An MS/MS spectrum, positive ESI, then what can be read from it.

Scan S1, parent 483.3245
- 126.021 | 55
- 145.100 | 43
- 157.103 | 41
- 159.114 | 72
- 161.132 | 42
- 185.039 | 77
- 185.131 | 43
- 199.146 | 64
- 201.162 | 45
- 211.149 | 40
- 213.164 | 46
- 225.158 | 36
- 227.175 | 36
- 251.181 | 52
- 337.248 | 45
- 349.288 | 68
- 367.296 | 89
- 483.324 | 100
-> Tentative formulas, best first: C26H47N2O4S+ 0.20. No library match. Retention 4.2 min.

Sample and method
Source given for the study: animalia
Mass spectrometer: maXis
Preparation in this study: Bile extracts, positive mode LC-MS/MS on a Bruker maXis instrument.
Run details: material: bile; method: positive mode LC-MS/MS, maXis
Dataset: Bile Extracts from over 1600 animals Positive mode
